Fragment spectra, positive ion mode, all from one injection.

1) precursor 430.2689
{"peakList": [[76.0401,5,"C2H6NO2+"],[83.0861,7,"C6H11+"],[126.0913,7,"C7H12NO+"],[138.0915,8,"C8H12NO+"],[166.0862,5,"C9H12NO2+"],[168.1020,16,"C9H14NO2+"],[180.1019,100,"C10H14NO2+"],[245.1650,8,"C15H21N2O+"],[287.1752,10,"C17H23N2O2+"],[288.1590,5,"C17H22NO3+"],[305.1860,24,"C17H25N2O3+"],[337.2514,10,"C22H31N3+•"],[412.2853,14],[430.2684,11,"C24H36N3O4+ (precursor)"]]}
Which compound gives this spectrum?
Composition C24H36N3O4+; not identified further. A better scan would help confirm this. Estimated probability 0.92. Retention time: 4.0 min.

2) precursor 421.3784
{"peakList": [[69.0707,4],[83.0498,8,"C5H7O+"],[83.0862,4],[84.0816,13,"C5H10N+"],[86.0970,100,"C5H12N+"],[95.0861,3],[126.0918,5,"C7H12NO+"],[128.1074,4],[296.1478,4],[304.3000,6,"C21H38N+"],[336.2899,5,"C21H38NO2+"],[363.3381,3],[421.3795,39,"C26H49N2O2+ (precursor)"]]}
Identity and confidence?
Best ion formula, uncertain: C26H49N2O2+. Estimated probability 0.66. Retention time: 4.0 min.

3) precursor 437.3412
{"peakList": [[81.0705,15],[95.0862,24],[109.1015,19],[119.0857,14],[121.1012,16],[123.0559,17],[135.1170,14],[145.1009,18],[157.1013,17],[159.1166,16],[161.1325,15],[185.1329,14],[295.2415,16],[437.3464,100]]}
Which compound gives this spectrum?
Low-mass fragments fit 161.1325 C12H17+, 159.1166 C12H15+, 157.1013 C12H13+, 145.1009 C11H13+, 135.1170 C10H15+, 123.0559 C6H7N2O+, 121.1012 C9H13+, 119.0857 C9H11+, 109.1015 C8H13+, 95.0862 C7H11+, 81.0705 C6H9+. Retention time: 4.0 min.

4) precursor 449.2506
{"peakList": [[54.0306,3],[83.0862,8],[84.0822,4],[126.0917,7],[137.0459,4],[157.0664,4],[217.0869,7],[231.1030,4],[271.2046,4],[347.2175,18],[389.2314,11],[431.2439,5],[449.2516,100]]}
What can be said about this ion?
Neutral losses: C2H4O2 to 389.2314. Low-mass fragments fit 126.0917 C7H12NO+, 83.0862 C6H11+. Retention time: 4.1 min.

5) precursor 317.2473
{"peakList": [[67.0550,25,"C5H7+"],[81.0342,14,"C5H5O+"],[81.0705,24,"C6H9+"],[93.0705,23,"C7H9+"],[95.0860,16,"C7H11+"],[105.0704,16,"C8H9+"],[107.0860,16,"C8H11+"],[109.1014,16,"C8H13+"],[131.0856,15,"C10H11+"],[135.1168,16,"C10H15+"],[149.1327,19,"C11H17+"],[257.1648,36],[299.2369,23,"C21H31O+"],[317.2465,100,"C21H33O2+ (precursor)"]]}
What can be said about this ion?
Composition C21H33O2+; not identified further. Estimated probability 1.00. Retention time: 4.1 min.

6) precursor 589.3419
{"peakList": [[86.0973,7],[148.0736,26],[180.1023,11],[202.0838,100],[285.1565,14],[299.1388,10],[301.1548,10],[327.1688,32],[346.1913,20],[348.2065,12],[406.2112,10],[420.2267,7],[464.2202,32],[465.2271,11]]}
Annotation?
Low-mass fragments fit 86.0973 C5H12N+. Retention time: 4.1 min.

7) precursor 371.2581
{"peakList": [[95.0861,14,"C7H11+"],[119.0861,12,"C9H11+"],[125.0960,10,"C8H13O+"],[133.1016,9,"C10H13+"],[145.1012,33,"C11H13+"],[147.1164,22,"C11H15+"],[159.1172,11,"C12H15+"],[197.1331,9,"C15H17+"],[227.1433,14,"C16H19O+"],[243.1371,10],[245.1546,11,"C16H21O2+"],[335.2372,34,"C24H31O+"],[353.2474,100,"C24H33O2+"],[371.2576,96,"C24H35O3+ (precursor)"]]}
What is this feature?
[M+H-2H2O]+ of C24H38O5; a weak lead is 3-alpha-7-beta-12-keto, CC(CCC(=O)O)C1CCC2C3C(O)CC4CC(O)CCC4(C)C3CC(=O)C12C or something close to it. Class: Steroids and steroid derivatives. Estimated probability 0.63. Retention time: 4.1 min.
Ranked candidates: 3-alpha-7-beta-12-keto, CC(CCC(=O)O)C1CCC2C3C(O)CC4CC(O)CCC4(C)C3CC(=O)C12C as [M+H-2H2O]+ (0.26); 9(11),(5beta)-Cholenic acid-3alpha-ol-12-one, CC(CCC(=O)O)C1CCC2C3CCC4CC(O)CCC4(C)C3=CC(=O)C12C as [M+H-H2O]+ (0.07); CC(CCC(=O)O)C1CCC2C3CCC4CC(O)CCC4(C)C3C(O)C(=O)C12C as [M+H-2H2O]+ (0.06); other (0.61)

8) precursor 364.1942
{"peakList": [[67.0550,26,"C5H7+"],[81.0709,14,"C6H9+"],[84.0813,8,"C5H10N+"],[95.0864,10,"C7H11+"],[105.0705,7,"C8H9+"],[109.1016,11,"C8H13+"],[129.0102,8],[190.0825,8],[193.8527,7],[235.9189,8],[265.0415,7],[275.1460,12,"C17H23OS+"],[346.1848,25,"C20H28NO2S+"],[364.1931,100,"C20H30NO3S+ (precursor)"]]}
Best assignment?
Best ion formula, uncertain: C20H30NO3S+. A better scan would help confirm this. Estimated probability 0.85. Retention time: 4.1 min.

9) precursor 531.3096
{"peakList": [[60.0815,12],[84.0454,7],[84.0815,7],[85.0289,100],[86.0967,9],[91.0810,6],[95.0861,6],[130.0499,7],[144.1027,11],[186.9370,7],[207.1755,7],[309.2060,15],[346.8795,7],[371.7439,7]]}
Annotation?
Low-mass fragments fit 144.1027 C7H14NO2+, 130.0499 C5H8NO3+, 95.0861 C7H11+, 86.0967 C5H12N+, 85.0289 C4H5O2+, 84.0815 C5H10N+, 84.0454 C4H6NO+, 60.0815 C3H10N+. Tentative formulas, best first: C26H47N2O7S+ (score 0.34, explains 69%). Retention time: 4.3 min.

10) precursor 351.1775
{"peakList": [[67.0547,4,"C5H7+"],[69.0708,3,"C5H9+"],[74.0608,4],[81.0705,7,"C6H9+"],[93.0705,3,"C7H9+"],[95.0865,6,"C7H11+"],[133.1012,3,"C10H13+"],[148.0867,3],[161.1332,3,"C12H17+"],[197.1150,31,"C9H18NaO3+"],[212.1541,3],[270.0148,3],[291.2341,4],[351.1782,100,"C17H28NaO6+ (precursor)"]]}
Annotation?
[M+Na]+ of C17H28O6; a weak lead is Cyclohexane-1,2-dicarboxylic mono carboxyisooctyl ester, CC(CCCOC(=O)C1CCCCC1C(=O)O)CCCC(=O)O or something close to it. Estimated probability 0.69. Retention time: 4.3 min.
Ranked candidates for C17H28O6 [M+Na]+: Cyclohexane-1,2-dicarboxylic mono carboxyisooctyl ester, CC(CCCOC(=O)C1CCCCC1C(=O)O)CCCC(=O)O (0.44); 2-(8-carboxyoctoxycarbonyl)cyclohexane-1-carboxylic acid, O=C(O)CCCCCCCCOC(=O)C1CCCCC1C(=O)O (0.04); other (0.52)

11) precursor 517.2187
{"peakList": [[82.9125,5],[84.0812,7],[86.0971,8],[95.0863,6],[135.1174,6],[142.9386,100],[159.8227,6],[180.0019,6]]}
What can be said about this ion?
Low-mass fragments fit 135.1174 C10H15+, 95.0863 C7H11+, 86.0971 C5H12N+, 84.0812 C5H10N+. Retention time: 4.3 min.

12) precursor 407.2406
{"peakList": [[69.0707,7,"C5H9+"],[81.0703,9,"C6H9+"],[95.0861,10,"C7H11+"],[114.0917,8],[119.0861,8,"C9H11+"],[121.1021,8,"C9H13+"],[171.1173,10,"C13H15+"],[179.0693,7],[277.1389,9],[281.7575,7],[297.1314,9,"C13H22NaO6+"],[319.1517,23,"C16H24NaO5+"],[344.2584,6],[407.2397,100,"C21H36NaO6+ (precursor)"]]}
What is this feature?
Best ion formula, uncertain: C21H36NaO6+. Estimated probability 0.65. Retention time: 4.3 min.

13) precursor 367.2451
{"peakList": [[67.0550,7,"C5H7+"],[67.0604,5],[69.0706,5,"C5H9+"],[81.0342,24,"C5H5O+"],[81.0704,6,"C6H9+"],[95.0860,7,"C7H11+"],[107.0495,22,"C7H7O+"],[131.0858,6,"C10H11+"],[145.1014,6,"C11H13+"],[163.1107,8],[191.1074,9,"C12H15O2+"],[307.2214,7],[311.1363,8],[367.2455,100,"C19H36NaO5+ (precursor)"]]}
What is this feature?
Best ion formula, uncertain: C19H36NaO5+. A better scan would help confirm this. Estimated probability 0.80. Retention time: 4.4 min.
Ranked candidates for C19H36O5 [M+Na]+: bempedoic acid, CC(C)(CCCCCC(O)CCCCCC(C)(C)C(=O)O)C(=O)O (0.11); other (0.89)

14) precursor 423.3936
{"peakList": [[60.0453,4],[84.0814,91,"C5H10N+"],[86.0970,90,"C5H12N+"],[95.0863,5,"C7H11+"],[103.1234,24,"C5H15N2+"],[109.1019,4,"C8H13+"],[119.0863,4,"C9H11+"],[127.1234,8,"C7H15N2+"],[128.1072,100,"C7H14NO+"],[145.1337,38,"C7H17N2O+"],[303.2695,4],[405.3820,4],[423.3955,14,"C26H51N2O2+ (precursor)"]]}
What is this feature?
Best ion formula, uncertain: C26H51N2O2+. Estimated probability 0.72. Retention time: 4.5 min.

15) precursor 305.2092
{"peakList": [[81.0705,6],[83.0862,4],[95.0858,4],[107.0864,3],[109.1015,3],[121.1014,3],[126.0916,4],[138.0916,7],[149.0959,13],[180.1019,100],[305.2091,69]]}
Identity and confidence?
Low-mass fragments fit 81.0705 C6H9+. Retention time: 4.5 min.

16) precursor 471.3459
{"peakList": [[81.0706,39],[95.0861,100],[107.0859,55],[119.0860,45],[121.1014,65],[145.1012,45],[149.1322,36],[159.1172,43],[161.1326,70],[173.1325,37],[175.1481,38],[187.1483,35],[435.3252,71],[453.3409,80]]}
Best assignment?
Neutral losses: 2 H2O to 435.3252. Low-mass fragments fit 173.1325 C13H17+, 161.1326 C12H17+, 159.1172 C12H15+, 149.1322 C11H17+, 145.1012 C11H13+, 121.1014 C9H13+, 119.0860 C9H11+, 107.0859 C8H11+, 95.0861 C7H11+, 81.0706 C6H9+. Retention time: 4.6 min.

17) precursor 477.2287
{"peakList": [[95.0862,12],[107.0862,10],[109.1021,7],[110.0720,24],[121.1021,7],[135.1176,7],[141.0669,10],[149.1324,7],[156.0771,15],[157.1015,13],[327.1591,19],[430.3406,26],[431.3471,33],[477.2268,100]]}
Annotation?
Low-mass fragments fit 157.1015 C12H13+, 156.0771 C6H10N3O2+, 149.1324 C11H17+, 135.1176 C10H15+, 121.1021 C9H13+, 109.1021 C8H13+, 107.0862 C8H11+, 95.0862 C7H11+. Retention time: 4.7 min.

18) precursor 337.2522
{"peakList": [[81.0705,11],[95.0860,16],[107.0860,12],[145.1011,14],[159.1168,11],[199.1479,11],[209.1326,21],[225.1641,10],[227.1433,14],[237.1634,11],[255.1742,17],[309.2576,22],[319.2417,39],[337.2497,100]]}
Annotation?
Neutral losses: H2O to 319.2417, CO to 309.2576. Low-mass fragments fit 159.1168 C12H15+, 145.1011 C11H13+, 107.0860 C8H11+, 95.0860 C7H11+, 81.0705 C6H9+. Retention time: 4.7 min.

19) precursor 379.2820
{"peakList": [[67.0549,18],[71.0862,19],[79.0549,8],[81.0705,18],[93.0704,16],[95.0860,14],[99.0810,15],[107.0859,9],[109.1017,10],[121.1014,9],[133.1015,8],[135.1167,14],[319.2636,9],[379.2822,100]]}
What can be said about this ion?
Low-mass fragments fit 135.1167 C10H15+, 133.1015 C10H13+, 121.1014 C9H13+, 109.1017 C8H13+, 107.0859 C8H11+, 99.0810 C6H11O+, 95.0860 C7H11+, 93.0704 C7H9+, 81.0705 C6H9+, 79.0549 C6H7+, 71.0862 C5H11+, 67.0549 C5H7+. Tentative formulas, best first: C21H40NaO4+ (score 0.13, explains 100%). Retention time: 4.7 min.

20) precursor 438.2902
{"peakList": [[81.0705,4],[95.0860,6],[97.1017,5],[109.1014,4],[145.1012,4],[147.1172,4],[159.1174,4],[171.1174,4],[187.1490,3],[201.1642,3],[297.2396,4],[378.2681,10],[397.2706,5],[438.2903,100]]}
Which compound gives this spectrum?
Low-mass fragments fit 171.1174 C13H15+, 159.1174 C12H15+, 147.1172 C11H15+, 145.1012 C11H13+, 109.1014 C8H13+, 97.1017 C7H13+, 95.0860 C7H11+, 81.0705 C6H9+. Retention time: 4.8 min.

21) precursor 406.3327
{"peakList": [[95.0859,5,"C7H11+"],[113.0600,100,"C6H9O2+"],[133.1014,3],[141.0553,3],[347.2579,27,"C22H35O3+"],[406.3316,30,"C25H44NO3+ (precursor)"]]}
Best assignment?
C25H44NO3+; most likely C25H44NO3 as [M]+. No structure assigned. Estimated probability 0.71. Retention time: 4.8 min.

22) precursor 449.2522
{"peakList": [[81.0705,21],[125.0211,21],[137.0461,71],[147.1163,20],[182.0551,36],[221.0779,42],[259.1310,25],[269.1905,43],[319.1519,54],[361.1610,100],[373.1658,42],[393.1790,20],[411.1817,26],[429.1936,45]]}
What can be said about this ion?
Neutral losses: C6H12O6 to 269.1905. Low-mass fragments fit 147.1163 C11H15+, 137.0461 C5H5N4O+, 81.0705 C6H9+. Retention time: 4.9 min.

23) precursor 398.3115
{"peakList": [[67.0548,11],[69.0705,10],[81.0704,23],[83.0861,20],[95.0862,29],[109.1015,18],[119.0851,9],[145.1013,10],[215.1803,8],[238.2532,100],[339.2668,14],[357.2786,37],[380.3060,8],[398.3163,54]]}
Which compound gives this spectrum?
Low-mass fragments fit 145.1013 C11H13+, 119.0851 C9H11+, 109.1015 C8H13+, 95.0862 C7H11+, 83.0861 C6H11+, 81.0704 C6H9+, 69.0705 C5H9+, 67.0548 C5H7+. Retention time: 4.9 min.

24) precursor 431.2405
{"peakList": [[81.0703,3,"C6H9+"],[93.0702,3,"C7H9+"],[95.0858,3,"C7H11+"],[107.0860,2,"C8H11+"],[109.1016,3,"C8H13+"],[125.0210,3,"C4H6NaO3+"],[145.1016,3,"C11H13+"],[195.1381,7,"C12H19O2+"],[196.1408,2],[329.2089,21,"C19H30NaO3+"],[353.2093,3,"C21H30NaO3+"],[371.2188,10,"C21H32NaO4+"],[413.2368,5],[431.2401,100,"C23H36NaO6+ (precursor)"]]}
Annotation?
Best ion formula, uncertain: C23H36NaO6+. Estimated probability 0.74. Retention time: 5.0 min.

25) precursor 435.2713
{"peakList": [[81.0705,1,"C6H9+"],[95.0860,1,"C7H11+"],[107.0859,1,"C8H11+"],[109.1016,2,"C8H13+"],[123.0557,2],[135.1169,1,"C10H15+"],[235.1284,1],[295.1520,4,"C14H24NaO5+"],[309.1661,1],[333.2404,6,"C19H34NaO3+"],[357.2411,2],[375.2509,11,"C21H36NaO4+"],[417.3099,3],[435.2713,100,"C23H40NaO6+ (precursor)"]]}
Which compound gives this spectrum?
Best ion formula, uncertain: C23H40NaO6+. Estimated probability 0.75. Retention time: 5.1 min.

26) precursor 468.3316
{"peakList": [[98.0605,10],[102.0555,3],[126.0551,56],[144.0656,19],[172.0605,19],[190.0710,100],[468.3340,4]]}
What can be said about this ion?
Low-mass fragments fit 144.0656 C6H10NO3+, 126.0551 C6H8NO2+, 98.0605 C5H8NO+. Retention time: 5.1 min.

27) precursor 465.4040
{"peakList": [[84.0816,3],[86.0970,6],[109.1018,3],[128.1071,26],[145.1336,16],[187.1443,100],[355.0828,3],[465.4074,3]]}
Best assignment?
Tentative formulas, best first: C28H53N2O3+ (score 0.84, explains 77%). If right, neutral C28H52N2O3, [M+H]+. Assuming C28H53N2O3+: main product ions: 187.1443 C9H19N2O2+, 145.1336 C7H17N2O+, 128.1071 C7H14NO+, 86.0970 C5H12N+. Retention time: 5.1 min.

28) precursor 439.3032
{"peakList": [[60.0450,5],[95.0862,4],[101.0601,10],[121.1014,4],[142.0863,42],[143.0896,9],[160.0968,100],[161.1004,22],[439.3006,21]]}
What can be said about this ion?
Low-mass fragments fit 101.0601 C5H9O2+, 60.0450 C2H6NO+. Retention time: 5.1 min.

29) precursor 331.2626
{"peakList": [[81.0706,21,"C6H9+"],[95.0860,40,"C7H11+"],[101.0601,19,"C5H9O2+"],[107.0859,21,"C8H11+"],[109.1015,31,"C8H13+"],[119.0859,19,"C9H11+"],[121.1013,37,"C9H13+"],[133.1010,24,"C10H13+"],[135.1168,26,"C10H15+"],[147.1169,18,"C11H15+"],[161.1325,20,"C12H17+"],[175.1481,21,"C13H19+"],[235.1691,30,"C15H23O2+"],[331.2628,100,"C22H35O2+ (precursor)"]]}
What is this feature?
Tentatively the lipid FA 22:4;O (C22H36O3, [M+H-H2O]+). Estimated probability 0.81. Retention time: 5.2 min.

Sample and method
Sample origin: Homo sapiens
Mass spectrometer: Q Exactive
Method: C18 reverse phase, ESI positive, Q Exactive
Treatment: anti-inflammatory diet
Time: visit T3
Material: feces
Clinical group: rheumatoid arthritis
Extract: methanol-water (1:1)
Data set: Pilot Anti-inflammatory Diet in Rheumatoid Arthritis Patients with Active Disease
